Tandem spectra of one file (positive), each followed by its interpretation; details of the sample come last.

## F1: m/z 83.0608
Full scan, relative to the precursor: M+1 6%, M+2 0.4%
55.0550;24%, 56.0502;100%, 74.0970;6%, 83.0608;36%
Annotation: Neutral losses: HCN to 56.0502. Elutes at 7.4 min. Energy setting: 30.

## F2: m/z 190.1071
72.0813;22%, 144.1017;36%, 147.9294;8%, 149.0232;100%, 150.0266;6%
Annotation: Composition C8H16NO4+; not identified further. Much of the strong signal is not assigned to this ion. The spectrum may be mixed. Elutes at 7.5 min. Energy setting: 30.

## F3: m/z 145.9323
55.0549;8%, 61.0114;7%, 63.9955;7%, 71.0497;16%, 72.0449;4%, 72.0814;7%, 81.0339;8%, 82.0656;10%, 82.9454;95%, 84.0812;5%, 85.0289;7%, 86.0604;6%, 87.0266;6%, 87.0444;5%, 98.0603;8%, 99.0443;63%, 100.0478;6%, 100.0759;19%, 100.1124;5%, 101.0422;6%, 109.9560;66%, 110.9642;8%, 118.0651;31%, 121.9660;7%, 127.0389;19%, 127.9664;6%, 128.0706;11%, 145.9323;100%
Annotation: Likely formula C2H2Cl3N ([M+H]+, ion C2H3Cl3N+). The spectrum may be mixed. Elutes at 7.4 min. Energy setting: 30.

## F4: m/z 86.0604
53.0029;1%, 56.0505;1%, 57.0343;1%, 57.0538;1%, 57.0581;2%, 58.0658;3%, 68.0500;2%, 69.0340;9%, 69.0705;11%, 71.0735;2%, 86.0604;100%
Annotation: Neutral losses: NH3 to 69.0340. By mass alone: 69.0340 C4H5O+, 68.0500 C4H6N+. The spectrum may be mixed. Elutes at 7.4 min. Energy setting: 30.

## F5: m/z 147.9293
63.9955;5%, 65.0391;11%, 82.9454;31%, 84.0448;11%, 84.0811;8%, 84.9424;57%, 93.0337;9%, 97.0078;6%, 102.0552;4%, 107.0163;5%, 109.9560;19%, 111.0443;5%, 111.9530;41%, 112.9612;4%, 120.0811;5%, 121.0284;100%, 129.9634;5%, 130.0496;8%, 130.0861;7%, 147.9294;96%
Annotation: Tentative composition C2H3Cl3N+. The selected precursor is its M+2 isotope peak. Elutes at 7.5 min. Energy setting: 30.

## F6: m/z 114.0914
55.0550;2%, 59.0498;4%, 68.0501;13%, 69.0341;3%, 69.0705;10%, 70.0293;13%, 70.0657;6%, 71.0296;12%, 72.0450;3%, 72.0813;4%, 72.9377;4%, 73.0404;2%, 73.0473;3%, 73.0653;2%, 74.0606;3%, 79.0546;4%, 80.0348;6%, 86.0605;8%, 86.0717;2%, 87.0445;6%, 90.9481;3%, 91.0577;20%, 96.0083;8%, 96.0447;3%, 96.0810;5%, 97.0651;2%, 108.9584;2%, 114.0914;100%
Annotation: Likely formula C6H11NO ([M+H]+, ion C6H12NO+). The spectrum may be mixed. Elutes at 7.4 min. Energy setting: 30.
Possible structures for C6H11NO [M+H]+ (probability): Caprolactam, OC1=NCCCCC1: 0.36 | 2-hydroxyhexanenitrile, CCCCC(O)C#N: 0.04 | other: 0.60
Peaks: m/z 114.0914 precursor | m/z 97.0651 C6H9O+ (loss of NH3) | m/z 96.0810 C6H10N+ (loss of H2O) | m/z 86.0605 C4H8NO+ (loss of C2H4) | m/z 79.0546 C6H7+ (loss of H2O + NH3) | m/z 74.0606 C3H8NO+ (loss of C3H4) | m/z 73.0653 C4H9O+ (loss of C2H3N) | m/z 72.0813 C4H10N+ (loss of C2H2O) | m/z 72.0450 C3H6NO+ (loss of C3H6) | m/z 70.0657 C4H8N+ (loss of C2H4O) | m/z 70.0293 C3H4NO+ (loss of C3H8) | m/z 69.0705 C5H9+ (loss of CH3NO) | m/z 69.0341 C4H5O+ (loss of C2H7N) | m/z 68.0501 C4H6N+ (loss of C2H6O) | m/z 59.0498 C3H7O+ (loss of C3H5N) | m/z 55.0550 C4H7+ (loss of C2H5NO)

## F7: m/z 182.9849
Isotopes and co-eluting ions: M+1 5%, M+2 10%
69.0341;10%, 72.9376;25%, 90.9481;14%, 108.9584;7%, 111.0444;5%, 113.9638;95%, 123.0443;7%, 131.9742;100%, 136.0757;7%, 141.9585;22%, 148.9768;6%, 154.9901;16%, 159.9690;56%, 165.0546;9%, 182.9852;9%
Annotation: Likely inorganic or metal-containing ion. Elutes at 7.4 min. Energy setting: 30.

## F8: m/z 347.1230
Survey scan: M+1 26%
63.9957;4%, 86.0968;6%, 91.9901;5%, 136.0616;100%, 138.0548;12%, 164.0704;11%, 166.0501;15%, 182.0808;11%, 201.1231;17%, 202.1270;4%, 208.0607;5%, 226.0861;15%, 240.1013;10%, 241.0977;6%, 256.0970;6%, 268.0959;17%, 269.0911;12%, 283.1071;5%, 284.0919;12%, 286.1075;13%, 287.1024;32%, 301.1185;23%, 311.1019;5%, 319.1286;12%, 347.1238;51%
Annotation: Tentative composition C17H19N2O6+. Elutes at 7.5 min. Energy setting: 30.
Peaks: m/z 347.1238 precursor | m/z 319.1286 C16H19N2O5+ (loss of CO) | m/z 301.1185 C16H17N2O4+ (loss of CH2O2) | m/z 287.1024 C15H15N2O4+ (loss of C2H4O2) | m/z 286.1075 C16H16NO4+ (loss of CH3NO2) | m/z 284.0919 C16H14NO4+ (loss of CH5NO2) | m/z 256.0970 C15H14NO3+ (loss of C2H5NO3) | m/z 241.0977 C14H13N2O2+ | m/z 240.1013 C15H14NO2+ | m/z 226.0861 C14H12NO2+ | m/z 208.0607 C10H10NO4+ | m/z 182.0808 C9H12NO3+ | m/z 166.0501 C8H8NO3+ | m/z 164.0704 C9H10NO2+ | m/z 138.0548 C7H8NO2+ | m/z 136.0616 C4H10NO4+ | m/z 86.0968 C5H12N+

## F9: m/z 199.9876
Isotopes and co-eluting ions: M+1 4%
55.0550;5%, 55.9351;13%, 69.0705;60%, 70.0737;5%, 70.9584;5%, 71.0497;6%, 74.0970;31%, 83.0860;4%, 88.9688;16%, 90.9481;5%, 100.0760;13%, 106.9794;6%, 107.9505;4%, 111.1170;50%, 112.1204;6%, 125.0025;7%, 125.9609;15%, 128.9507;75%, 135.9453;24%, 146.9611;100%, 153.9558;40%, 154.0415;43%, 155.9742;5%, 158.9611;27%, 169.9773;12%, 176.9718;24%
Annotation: Probably not a sample metabolite as such: iron adduct ion, FeC5H8N2O3+. Elutes at 7.4 min. Energy setting: 30.

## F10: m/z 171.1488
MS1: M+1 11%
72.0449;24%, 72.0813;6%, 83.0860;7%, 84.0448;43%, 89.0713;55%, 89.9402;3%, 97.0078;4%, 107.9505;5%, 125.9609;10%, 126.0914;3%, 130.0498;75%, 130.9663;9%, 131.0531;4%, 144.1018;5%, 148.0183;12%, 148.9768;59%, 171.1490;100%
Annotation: Tentative composition C9H19N2O+. Elutes at 7.5 min. Energy setting: 30.

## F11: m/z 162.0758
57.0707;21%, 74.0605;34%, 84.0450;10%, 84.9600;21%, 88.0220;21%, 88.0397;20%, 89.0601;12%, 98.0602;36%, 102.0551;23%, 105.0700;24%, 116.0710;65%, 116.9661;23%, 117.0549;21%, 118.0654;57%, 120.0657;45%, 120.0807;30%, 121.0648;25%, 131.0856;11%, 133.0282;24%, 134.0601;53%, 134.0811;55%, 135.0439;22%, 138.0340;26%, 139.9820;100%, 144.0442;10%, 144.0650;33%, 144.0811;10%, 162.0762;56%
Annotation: Likely formula C6H11NO4 ([M+H]+, ion C6H12NO4+). The spectrum may be mixed. Elutes at 7.5 min. Energy setting: 30.

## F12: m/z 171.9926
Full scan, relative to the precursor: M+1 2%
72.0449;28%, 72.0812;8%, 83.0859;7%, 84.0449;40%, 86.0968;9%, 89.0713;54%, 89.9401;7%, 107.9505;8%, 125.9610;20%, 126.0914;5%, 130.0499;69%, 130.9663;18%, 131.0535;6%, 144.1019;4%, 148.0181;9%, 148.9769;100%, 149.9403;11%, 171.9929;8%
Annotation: No annotation. Elutes at 7.5 min. Energy setting: 30.

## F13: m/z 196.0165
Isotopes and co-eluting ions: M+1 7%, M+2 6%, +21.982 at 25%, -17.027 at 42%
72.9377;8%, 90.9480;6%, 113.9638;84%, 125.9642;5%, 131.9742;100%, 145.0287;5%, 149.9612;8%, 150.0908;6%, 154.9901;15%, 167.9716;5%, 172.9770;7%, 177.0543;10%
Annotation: Likely inorganic or metal-containing ion. Elutes at 7.5 min. Energy setting: 30.

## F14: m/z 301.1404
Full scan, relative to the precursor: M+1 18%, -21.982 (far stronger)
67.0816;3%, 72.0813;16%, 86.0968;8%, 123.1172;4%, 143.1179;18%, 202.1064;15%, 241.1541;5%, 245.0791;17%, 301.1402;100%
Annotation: Neutral losses: C4H8 to 245.0791. By mass alone: 143.1179 C7H15N2O+, 123.1172 C9H15+, 86.0968 C5H12N+, 72.0813 C4H10N+. Possible markers: 86.0968 (leucine or isoleucine immonium). Elutes at 7.4 min. Energy setting: 30.

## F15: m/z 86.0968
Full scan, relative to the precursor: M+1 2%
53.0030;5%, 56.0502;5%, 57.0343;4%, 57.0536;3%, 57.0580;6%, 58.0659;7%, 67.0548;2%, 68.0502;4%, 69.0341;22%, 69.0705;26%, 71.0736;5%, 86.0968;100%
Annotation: Neutral losses: NH3 to 69.0705, C2H4 to 58.0659. Elutes at 7.5 min. Energy setting: 30.

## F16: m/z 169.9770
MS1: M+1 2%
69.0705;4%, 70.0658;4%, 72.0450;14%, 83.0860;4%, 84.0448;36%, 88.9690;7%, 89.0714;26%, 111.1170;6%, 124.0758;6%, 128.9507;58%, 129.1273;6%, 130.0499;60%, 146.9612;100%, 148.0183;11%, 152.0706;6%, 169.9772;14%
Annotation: Probably not a sample metabolite as such: iron adduct ion, FeC4H6N2O2+. Elutes at 7.5 min. Energy setting: 30.

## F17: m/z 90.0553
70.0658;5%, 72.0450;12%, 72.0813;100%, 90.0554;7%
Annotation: By mass alone: 72.0450 C3H6NO+. The spectrum may be mixed. Elutes at 7.4 min. Energy setting: 30.

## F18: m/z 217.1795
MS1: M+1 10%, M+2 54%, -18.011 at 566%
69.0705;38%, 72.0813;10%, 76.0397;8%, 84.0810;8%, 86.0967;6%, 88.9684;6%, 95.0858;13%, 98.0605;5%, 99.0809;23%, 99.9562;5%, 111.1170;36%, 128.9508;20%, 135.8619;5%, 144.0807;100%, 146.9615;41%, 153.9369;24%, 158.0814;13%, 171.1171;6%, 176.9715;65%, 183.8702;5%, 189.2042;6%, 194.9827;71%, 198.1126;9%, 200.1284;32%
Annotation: Likely formula C12H24O3 ([M+H]+, ion C12H25O3+). Much of the strong signal is not assigned to this ion. Elutes at 7.5 min. Energy setting: 30.

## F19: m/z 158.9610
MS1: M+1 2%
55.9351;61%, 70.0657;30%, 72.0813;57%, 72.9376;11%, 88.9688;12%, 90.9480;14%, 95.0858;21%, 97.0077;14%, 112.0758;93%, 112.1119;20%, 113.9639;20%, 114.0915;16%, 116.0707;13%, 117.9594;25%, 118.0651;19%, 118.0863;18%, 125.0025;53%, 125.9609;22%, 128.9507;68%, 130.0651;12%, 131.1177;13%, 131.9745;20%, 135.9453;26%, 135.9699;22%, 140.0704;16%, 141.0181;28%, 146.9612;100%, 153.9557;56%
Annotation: Probably not a sample metabolite as such: iron adduct ion, FeC3H5NO3+. Elutes at 7.4 min. Energy setting: 30.

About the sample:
Organism: Mus musculus
MS platform: Thermo Q Exactive Orbitrap
Sample: time: day 21 after surgery; treatment: sham surgery; method: positive mode; strain: C57BL/6; material: kidney; chromatography: Reversed phase; ACQUITY UPLC® HSS T3 column
Title: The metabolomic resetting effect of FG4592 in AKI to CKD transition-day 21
